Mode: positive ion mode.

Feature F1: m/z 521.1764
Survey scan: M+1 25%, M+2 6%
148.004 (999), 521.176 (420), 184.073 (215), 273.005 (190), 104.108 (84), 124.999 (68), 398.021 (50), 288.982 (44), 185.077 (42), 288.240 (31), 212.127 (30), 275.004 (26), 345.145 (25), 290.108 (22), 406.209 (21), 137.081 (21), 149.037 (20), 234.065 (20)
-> Ion formula C24H34KO10+; adduct and structure open. Another ion of the same compound would help confirm this. Some main peaks are unassigned, so the spectrum may be mixed. Retention 8.3 min. Collision energy 15.

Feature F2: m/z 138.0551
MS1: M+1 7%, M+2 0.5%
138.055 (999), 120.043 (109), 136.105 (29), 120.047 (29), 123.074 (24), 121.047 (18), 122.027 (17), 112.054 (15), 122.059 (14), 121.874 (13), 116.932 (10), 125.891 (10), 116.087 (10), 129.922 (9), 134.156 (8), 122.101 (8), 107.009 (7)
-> Ion formula C7H8NO2+; adduct and structure open. This scan alone may not settle the call. Retention 8.0 min. Collision energy 15.

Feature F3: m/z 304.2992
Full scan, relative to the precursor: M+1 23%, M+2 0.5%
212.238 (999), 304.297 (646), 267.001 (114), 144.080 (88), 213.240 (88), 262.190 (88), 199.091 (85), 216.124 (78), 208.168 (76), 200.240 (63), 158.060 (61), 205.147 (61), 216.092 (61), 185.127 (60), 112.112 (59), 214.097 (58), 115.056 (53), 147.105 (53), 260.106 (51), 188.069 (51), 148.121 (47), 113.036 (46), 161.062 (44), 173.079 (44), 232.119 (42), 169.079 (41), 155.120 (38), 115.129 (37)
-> Small ions: 112.112 C7H14N+. Tentative formulas, best first: C21H38N+, score 0.12. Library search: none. Retention 7.9 min. Collision energy 15.

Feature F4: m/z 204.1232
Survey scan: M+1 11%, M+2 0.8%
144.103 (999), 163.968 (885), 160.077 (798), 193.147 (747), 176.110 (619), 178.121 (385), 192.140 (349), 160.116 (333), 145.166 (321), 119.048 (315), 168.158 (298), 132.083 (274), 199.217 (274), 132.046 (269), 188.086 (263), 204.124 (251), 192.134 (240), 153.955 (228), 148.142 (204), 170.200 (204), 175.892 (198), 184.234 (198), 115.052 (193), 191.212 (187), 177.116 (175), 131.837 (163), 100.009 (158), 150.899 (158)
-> Ion formula probably C9H18NO4+. This scan alone may not settle the call. Some main peaks are unassigned, so the spectrum may be mixed. Retention 8.1 min. Collision energy 15.

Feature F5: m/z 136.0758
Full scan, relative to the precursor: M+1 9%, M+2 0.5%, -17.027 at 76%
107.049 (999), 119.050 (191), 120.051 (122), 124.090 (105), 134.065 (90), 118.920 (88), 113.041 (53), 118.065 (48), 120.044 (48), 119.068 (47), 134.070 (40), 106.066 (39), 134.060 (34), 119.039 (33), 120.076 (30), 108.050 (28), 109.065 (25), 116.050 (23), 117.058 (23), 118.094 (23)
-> Ion formula probably C8H10NO+. This scan alone may not settle the call. Retention 8.2 min. Collision energy 15.
Fragment ions: 120.044 C7H6NO+ loss of CH4 | 119.050 C8H7O+ loss of NH3 | 118.065 C8H8N+ loss of H2O | 107.049 C7H7O+ loss of CH3N

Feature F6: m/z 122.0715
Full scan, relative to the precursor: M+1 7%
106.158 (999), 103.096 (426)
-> Ion formula C6H8N3+; adduct and structure open. Possibly formed in the source. Some main peaks are unassigned, so the spectrum may be mixed. Retention 8.1 min. Collision energy 15.

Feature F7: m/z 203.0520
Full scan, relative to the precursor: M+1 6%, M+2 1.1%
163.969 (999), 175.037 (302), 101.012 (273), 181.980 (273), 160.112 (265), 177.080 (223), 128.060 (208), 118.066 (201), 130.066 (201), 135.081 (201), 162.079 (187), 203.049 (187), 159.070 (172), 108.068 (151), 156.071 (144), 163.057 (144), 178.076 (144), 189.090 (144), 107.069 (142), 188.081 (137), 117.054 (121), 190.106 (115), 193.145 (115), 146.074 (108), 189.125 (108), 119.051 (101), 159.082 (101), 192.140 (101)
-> Small ions: 117.054 C5H9O3+. No formula scored well. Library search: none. Retention 8.0 min. Collision energy 15.

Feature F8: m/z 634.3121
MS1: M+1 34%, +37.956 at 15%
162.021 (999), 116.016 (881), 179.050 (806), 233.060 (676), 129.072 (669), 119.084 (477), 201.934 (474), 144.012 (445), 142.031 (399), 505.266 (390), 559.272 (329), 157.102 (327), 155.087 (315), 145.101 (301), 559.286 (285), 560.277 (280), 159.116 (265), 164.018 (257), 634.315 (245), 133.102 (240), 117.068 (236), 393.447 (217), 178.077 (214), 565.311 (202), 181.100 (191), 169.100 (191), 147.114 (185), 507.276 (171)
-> Small ions: 159.116 C12H15+, 157.102 C12H13+, 145.101 C11H13+, 133.102 C10H13+. No formula scored well. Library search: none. Retention 7.9 min. Collision energy 15.

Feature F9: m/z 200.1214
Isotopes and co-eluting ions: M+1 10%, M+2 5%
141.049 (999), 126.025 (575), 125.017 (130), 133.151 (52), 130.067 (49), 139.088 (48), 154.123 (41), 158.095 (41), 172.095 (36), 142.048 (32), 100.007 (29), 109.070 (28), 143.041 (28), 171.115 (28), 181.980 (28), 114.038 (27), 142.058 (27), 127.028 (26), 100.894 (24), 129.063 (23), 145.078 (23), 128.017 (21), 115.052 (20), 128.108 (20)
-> Ion formula probably C9H18N3S+. This scan alone may not settle the call. Retention 7.9 min. Collision energy 15.
Fragment ions: 141.049 C6H9N2S+ loss of C3H9N | 126.025 C5H6N2S+•

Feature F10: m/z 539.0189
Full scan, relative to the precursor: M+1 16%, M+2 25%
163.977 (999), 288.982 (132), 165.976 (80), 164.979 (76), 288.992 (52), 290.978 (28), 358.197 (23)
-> Reads as inorganic or metal-containing ion. Retention 7.9 min. Collision energy 15.

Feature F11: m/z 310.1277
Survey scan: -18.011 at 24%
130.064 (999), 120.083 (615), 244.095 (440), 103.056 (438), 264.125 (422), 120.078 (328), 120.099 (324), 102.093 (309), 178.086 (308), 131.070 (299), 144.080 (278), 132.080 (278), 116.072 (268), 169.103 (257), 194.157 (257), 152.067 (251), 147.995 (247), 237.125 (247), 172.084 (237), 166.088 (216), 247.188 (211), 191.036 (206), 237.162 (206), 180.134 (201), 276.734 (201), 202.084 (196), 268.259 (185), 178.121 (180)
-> Ion formula probably C15H20NO6+. This scan alone may not settle the call. Retention 8.0 min. Collision energy 15.

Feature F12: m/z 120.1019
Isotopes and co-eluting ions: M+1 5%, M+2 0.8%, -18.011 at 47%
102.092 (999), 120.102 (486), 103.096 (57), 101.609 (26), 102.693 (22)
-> Ion formula C5H14NO2+; adduct and structure open. This scan alone may not settle the call. Retention 8.1 min. Collision energy 15.
Fragment ions: 120.102 C5H14NO2+ (precursor) | 102.092 C5H12NO+ loss of H2O

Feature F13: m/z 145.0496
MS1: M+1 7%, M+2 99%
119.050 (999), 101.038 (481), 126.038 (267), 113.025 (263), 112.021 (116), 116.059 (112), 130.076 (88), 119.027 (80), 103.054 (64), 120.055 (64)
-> No formula scored well. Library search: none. Retention 8.2 min. Collision energy 15.

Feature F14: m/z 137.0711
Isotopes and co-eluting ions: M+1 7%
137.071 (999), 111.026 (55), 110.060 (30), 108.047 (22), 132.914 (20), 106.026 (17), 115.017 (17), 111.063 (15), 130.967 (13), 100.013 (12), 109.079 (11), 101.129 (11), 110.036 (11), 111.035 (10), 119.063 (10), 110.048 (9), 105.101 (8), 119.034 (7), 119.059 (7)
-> Ion formula probably C7H9N2O+. This scan alone may not settle the call. Retention 7.9 min. Collision energy 15.

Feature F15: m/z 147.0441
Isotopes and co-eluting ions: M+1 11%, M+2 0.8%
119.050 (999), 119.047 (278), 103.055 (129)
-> Ion formula probably C9H7O2+. This scan alone may not settle the call. Retention 8.3 min. Collision energy 15.

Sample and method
Mass spectrometer: Waters SYNAPT G2-S
